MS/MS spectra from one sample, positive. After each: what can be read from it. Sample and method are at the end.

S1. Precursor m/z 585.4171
{95.085, 17} [C7H11+]
{133.101, 22} [C10H13+]
{135.117, 16} [C10H15+]
{145.049, 47} [C6H9O4+]
{147.115, 19}
{161.132, 26} [C12H17+]
{175.149, 38}
{177.165, 15} [C13H21+]
{189.165, 21} [C14H21+]
{191.179, 14} [C14H23+]
{201.166, 16}
{203.181, 20}
{205.158, 15} [C14H21O+]
{205.196, 28}
{207.175, 16} [C14H23O+]
{217.196, 51} [C16H25+]
{271.243, 17} [C20H31+]
{423.362, 81} [C30H47O+ (C6H10O5 lost)]
{424.367, 33}
{441.374, 100} [C30H49O2+ (C6H8O4 lost)]
{442.379, 23}
{585.410, 24} [C36H57O6+ precursor]
Annotation: Best ion formula, uncertain: C36H57O6+. tR 559 s.

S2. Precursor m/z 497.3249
{98.984, 28} [H4O4P+]
{109.100, 3}
{121.098, 3}
{125.000, 4} [C2H6O4P+]
{137.058, 5}
{155.011, 100} [C3H8O5P+]
{157.017, 3}
{173.022, 27} [C3H10O6P+]
{174.026, 4}
{229.048, 59}
{267.272, 4}
{273.165, 3}
{325.307, 4}
{423.286, 7} [C21H44O6P+ (C3H6O2 lost)]
{424.289, 4}
{441.367, 3}
{494.324, 3}
{494.405, 7}
{495.312, 9}
{495.399, 5}
{495.437, 5}
{497.325, 83} [C24H50O8P+ precursor]
Annotation: Probably LPG O-18:1, C24H49O8P, as [M+H]+. tR 564 s.

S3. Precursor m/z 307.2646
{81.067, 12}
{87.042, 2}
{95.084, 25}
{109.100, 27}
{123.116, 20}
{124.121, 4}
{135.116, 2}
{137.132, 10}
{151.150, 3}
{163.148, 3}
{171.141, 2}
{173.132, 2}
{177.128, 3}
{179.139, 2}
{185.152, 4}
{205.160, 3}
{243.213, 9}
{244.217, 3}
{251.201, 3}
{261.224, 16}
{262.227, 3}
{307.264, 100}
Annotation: Ion formula C20H35O2+; adduct and structure open. This scan alone may not settle the call. tR 559 s.

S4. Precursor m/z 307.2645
{81.068, 19}
{83.085, 3} [C6H11+]
{95.083, 25}
{107.083, 4}
{109.100, 33} [C8H13+ (C12H22O2 lost)]
{121.100, 4} [C9H13+ (C11H22O2 lost)]
{123.114, 15}
{135.116, 6} [C10H15+ (C10H20O2 lost)]
{137.132, 13} [C10H17+ (C10H18O2 lost)]
{147.115, 6}
{151.112, 6} [C10H15O+ (C10H20O lost)]
{151.149, 6} [C11H19+ (C9H16O2 lost)]
{163.149, 6} [C12H19+ (C8H16O2 lost)]
{165.128, 5} [C11H17O+ (C9H18O lost)]
{173.134, 6}
{177.164, 4} [C13H21+ (C7H14O2 lost)]
{187.149, 7}
{243.211, 11} [C18H27+ (C2H8O2 lost)]
{251.199, 3} [C16H27O2+ (C4H8 lost)]
{261.223, 19} [C18H29O+ (C2H6O lost)]
{262.225, 3}
{307.265, 100} [C20H35O2+ precursor]
Annotation: C20H35O2+; most likely C20H34O2 as [M+H]+. No structure assigned. Likely class: Fatty Acyls. tR 558 s.

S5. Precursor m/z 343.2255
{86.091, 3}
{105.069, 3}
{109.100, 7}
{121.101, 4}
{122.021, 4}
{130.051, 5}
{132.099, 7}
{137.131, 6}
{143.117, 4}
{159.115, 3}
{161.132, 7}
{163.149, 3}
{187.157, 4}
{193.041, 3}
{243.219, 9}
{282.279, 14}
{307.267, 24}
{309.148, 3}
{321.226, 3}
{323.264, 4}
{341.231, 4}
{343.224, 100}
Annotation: Best ion formula, uncertain: C20H32NaO3+. This scan alone may not settle the call. tR 560 s.

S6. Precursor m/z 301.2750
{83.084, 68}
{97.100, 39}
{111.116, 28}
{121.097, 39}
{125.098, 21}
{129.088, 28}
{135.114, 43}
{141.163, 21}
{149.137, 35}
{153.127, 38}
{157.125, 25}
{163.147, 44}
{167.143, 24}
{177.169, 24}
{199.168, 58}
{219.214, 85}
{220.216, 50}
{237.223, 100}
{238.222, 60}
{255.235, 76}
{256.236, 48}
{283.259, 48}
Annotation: Ion formula C18H37O3+; adduct and structure open. This scan alone may not settle the call. Some main peaks are unassigned, so the spectrum may be mixed. tR 560 s.

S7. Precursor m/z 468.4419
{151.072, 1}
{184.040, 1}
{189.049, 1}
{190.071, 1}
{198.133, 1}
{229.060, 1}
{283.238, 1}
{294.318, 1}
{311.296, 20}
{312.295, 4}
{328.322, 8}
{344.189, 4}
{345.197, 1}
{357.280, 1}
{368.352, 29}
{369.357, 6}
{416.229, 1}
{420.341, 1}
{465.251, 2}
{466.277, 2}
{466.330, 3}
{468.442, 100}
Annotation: Best ion formula, uncertain: C29H58NO3+. This scan alone may not settle the call. tR 563 s.

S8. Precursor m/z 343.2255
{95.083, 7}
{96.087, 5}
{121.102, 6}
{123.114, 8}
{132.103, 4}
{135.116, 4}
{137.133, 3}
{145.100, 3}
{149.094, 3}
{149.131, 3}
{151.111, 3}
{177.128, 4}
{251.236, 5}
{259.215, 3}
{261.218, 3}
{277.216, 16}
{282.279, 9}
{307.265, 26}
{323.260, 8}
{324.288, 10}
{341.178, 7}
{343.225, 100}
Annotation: Best ion formula, uncertain: C20H32NaO3+. tR 557 s.

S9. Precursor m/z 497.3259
{85.064, 3}
{97.100, 5}
{98.983, 29}
{109.099, 4}
{112.020, 3}
{137.137, 3}
{155.010, 100} [C3H8O5P+]
{156.013, 4}
{173.021, 35} [C3H10O6P+]
{229.050, 49}
{249.258, 4}
{325.302, 9}
{349.039, 2}
{389.346, 3}
{423.286, 11} [C21H44O6P+ (C3H6O2 lost)]
{424.298, 3}
{477.294, 3}
{494.295, 3}
{494.395, 8}
{495.312, 6}
{495.392, 6}
{497.326, 72} [C24H50O8P+ precursor]
Annotation: Probably LPG O-18:1, C24H49O8P, as [M+H]+. tR 567 s.

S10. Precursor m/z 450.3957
{137.059, 61} [C8H9O2+]
{138.063, 4}
{151.075, 2}
{389.343, 100} [C26H45O2+ (C2H7NO lost)]
{390.348, 22}
{391.351, 3}
{401.286, 1}
{431.351, 1}
{448.319, 1}
{450.394, 6} [C28H52NO3+ precursor]
Annotation: Best ion formula, uncertain: C28H52NO3+. This scan alone may not settle the call. tR 566 s.

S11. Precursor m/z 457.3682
{119.086, 13} [C9H11+]
{121.100, 8}
{132.102, 7}
{133.100, 19}
{147.116, 7}
{159.115, 7}
{161.133, 14} [C12H17+]
{177.165, 10}
{189.164, 20} [C14H21+]
{191.180, 83} [C14H23+]
{203.182, 53}
{204.182, 8}
{205.196, 12} [C15H25+]
{217.194, 7}
{231.211, 8} [C17H27+]
{235.169, 13} [C15H23O2+]
{249.184, 36} [C16H25O2+]
{393.355, 11}
{439.357, 100} [C30H47O2+ (H2O lost)]
{440.366, 19} [C30H48O2+•]
{455.369, 7}
{457.374, 11}
Annotation: [M+H]+ of C30H48O3; a weak lead is Oleanolic acid, CC1(C)CCC2(C(=O)O)CCC3(C)C(=CCC4C5(C)CCC(O)C(C)(C)C5CCC43C)C2C1 or something close to it. tR 557 s.
Possible structures for C30H48O3 [M+H]+ (probability): Oleanolic acid, CC1(C)CCC2(C(=O)O)CCC3(C)C(=CCC4C5(C)CCC(O)C(C)(C)C5CCC43C)C2C1 0.20; Ursolic acid, CC1CCC2(C(=O)O)CCC3(C)C(=CCC4C5(C)CCC(O)C(C)(C)C5CCC43C)C2C1C 0.12; Katonic acid, CC1(C(=O)O)CCC2(C)CCC3(C)C(=CCC4C5(C)CCC(O)C(C)(C)C5CCC43C)C2C1 0.07; Ursolic acid (Malol), CC1CC(C(=O)O)C2CCC3(C)C(=CCC4C5(C)CCC(O)C(C)(C)C5CCC43C)C2C1C 0.05; Oleanolic Acid (Caryophyllin), CC1(C)CC(C(=O)O)C2CCC3(C)C(=CCC4C5(C)CCC(O)C(C)(C)C5CCC43C)C2C1 0.05; other 0.51

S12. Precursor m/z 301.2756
{83.084, 19}
{95.086, 14} [C7H11+]
{97.065, 13} [C6H9O+]
{107.084, 22}
{123.117, 20} [C9H15+ (C9H22O3 lost)]
{129.093, 12}
{135.118, 36} [C10H15+ (C8H22O3 lost)]
{149.130, 15}
{155.189, 11}
{157.118, 13}
{163.150, 17}
{167.144, 12}
{177.157, 13}
{195.227, 11}
{199.167, 11}
{219.211, 28} [C16H27+ (C2H10O3 lost)]
{220.212, 13}
{237.222, 100} [C16H29O+ (C2H8O2 lost)]
{238.225, 14}
{255.232, 59} [C16H31O2+ (C2H6O lost)]
{256.237, 17}
{283.266, 14}
Annotation: Ion formula C18H37O3+; adduct and structure open. This scan alone may not settle the call. tR 559 s.
Possible structures for C18H36O3 [M+H]+ (probability): methyl 15-ethoxypentadecanoate, CCOCCCCCCCCCCCCCCC(=O)OC 0.06; methyl 14-methoxyhexadecanoate, CCC(CCCCCCCCCCCCC(=O)OC)OC 0.06; methyl 12-methoxyhexadecanoate, CCCCC(CCCCCCCCCCC(=O)OC)OC 0.05; methyl 11-methoxyhexadecanoate, CCCCCC(CCCCCCCCCC(=O)OC)OC 0.05; other 0.78

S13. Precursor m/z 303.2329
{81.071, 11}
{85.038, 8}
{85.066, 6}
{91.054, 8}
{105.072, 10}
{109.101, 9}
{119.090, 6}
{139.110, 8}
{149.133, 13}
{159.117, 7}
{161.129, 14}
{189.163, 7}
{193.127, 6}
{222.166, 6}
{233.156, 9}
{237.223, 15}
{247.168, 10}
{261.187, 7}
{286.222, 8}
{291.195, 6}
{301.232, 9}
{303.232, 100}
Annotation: Ion formula C20H31O2+; adduct and structure open. tR 556 s.

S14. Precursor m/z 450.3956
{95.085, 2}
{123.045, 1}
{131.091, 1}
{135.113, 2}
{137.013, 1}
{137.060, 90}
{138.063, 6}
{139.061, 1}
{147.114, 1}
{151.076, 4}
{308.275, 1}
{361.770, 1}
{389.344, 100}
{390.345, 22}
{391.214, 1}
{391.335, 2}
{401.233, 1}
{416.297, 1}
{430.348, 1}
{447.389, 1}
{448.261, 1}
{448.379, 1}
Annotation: Best ion formula, uncertain: C28H52NO3+. This scan alone may not settle the call. tR 565 s.

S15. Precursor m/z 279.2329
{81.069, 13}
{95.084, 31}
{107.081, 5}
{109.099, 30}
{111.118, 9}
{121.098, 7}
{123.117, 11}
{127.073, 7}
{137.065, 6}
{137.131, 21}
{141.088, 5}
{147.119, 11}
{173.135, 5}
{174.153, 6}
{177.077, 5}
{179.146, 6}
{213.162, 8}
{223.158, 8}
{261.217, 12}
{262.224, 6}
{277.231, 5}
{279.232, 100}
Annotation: Ion formula C18H31O2+; adduct and structure open. tR 557 s.

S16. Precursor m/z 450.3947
{110.070, 2}
{120.079, 1}
{123.045, 1}
{137.059, 89} [C8H9O2+]
{138.063, 8}
{151.075, 8} [C9H11O2+]
{191.113, 2}
{331.145, 3}
{371.273, 2}
{387.218, 1}
{389.342, 100} [C26H45O2+ (C2H7NO lost)]
{390.344, 16}
{391.350, 3}
{413.354, 2}
{430.354, 3}
{430.390, 2}
{431.355, 2}
{432.341, 2}
{447.390, 1}
{448.289, 1}
{448.328, 2}
{450.399, 6} [C28H52NO3+ precursor]
Annotation: Best ion formula, uncertain: C28H52NO3+. This scan alone may not settle the call. tR 565 s.

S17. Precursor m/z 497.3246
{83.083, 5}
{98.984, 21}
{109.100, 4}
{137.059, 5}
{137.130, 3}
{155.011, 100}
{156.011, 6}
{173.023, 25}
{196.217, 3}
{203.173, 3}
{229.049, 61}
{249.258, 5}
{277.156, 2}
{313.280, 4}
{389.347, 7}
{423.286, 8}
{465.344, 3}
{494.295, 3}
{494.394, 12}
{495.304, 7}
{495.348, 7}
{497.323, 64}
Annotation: Ion formula C24H50O8P+; adduct and structure open. This scan alone may not settle the call. tR 566 s.

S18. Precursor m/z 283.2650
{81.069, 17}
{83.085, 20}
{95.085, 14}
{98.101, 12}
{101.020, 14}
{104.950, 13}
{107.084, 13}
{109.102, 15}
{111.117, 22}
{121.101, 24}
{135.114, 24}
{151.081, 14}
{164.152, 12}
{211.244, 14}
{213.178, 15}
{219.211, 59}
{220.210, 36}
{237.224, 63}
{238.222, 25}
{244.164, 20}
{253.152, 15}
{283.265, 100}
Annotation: Low-mass fragments fit 83.085 C6H11+. tR 564 s.

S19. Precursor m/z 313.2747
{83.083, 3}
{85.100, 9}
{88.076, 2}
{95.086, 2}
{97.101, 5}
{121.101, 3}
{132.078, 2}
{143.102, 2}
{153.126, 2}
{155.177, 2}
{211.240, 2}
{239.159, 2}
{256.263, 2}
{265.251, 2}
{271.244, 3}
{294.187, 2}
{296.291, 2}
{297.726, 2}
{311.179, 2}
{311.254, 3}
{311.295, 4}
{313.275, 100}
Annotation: Best ion formula, uncertain: C19H37O3+. tR 569 s.

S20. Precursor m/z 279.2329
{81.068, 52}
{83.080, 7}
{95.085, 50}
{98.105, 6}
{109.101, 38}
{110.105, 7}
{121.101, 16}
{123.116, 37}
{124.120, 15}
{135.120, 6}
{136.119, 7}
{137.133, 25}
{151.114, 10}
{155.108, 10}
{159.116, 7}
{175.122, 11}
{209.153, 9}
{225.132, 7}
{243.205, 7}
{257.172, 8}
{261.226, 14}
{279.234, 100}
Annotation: Ion formula C18H31O2+; adduct and structure open. tR 559 s.

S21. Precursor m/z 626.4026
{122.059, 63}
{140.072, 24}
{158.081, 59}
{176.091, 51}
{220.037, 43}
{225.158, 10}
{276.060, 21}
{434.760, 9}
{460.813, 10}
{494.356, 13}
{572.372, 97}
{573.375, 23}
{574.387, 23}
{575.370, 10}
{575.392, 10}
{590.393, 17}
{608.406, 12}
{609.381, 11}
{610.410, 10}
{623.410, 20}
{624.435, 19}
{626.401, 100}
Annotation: Losses from the precursor: C5H8O4 to 494.356. Low-mass fragments fit 158.081 C7H12NO3+. tR 569 s.

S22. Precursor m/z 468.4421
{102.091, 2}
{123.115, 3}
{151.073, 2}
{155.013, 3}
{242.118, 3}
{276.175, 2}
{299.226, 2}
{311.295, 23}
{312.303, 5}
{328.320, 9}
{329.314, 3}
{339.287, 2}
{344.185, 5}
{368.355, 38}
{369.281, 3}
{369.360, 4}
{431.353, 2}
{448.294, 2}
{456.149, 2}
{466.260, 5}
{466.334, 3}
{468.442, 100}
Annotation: Best ion formula, uncertain: C29H58NO3+. This scan alone may not settle the call. tR 564 s.

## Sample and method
Source: Mus musculus
Mass spectrometer: maXis
Preparation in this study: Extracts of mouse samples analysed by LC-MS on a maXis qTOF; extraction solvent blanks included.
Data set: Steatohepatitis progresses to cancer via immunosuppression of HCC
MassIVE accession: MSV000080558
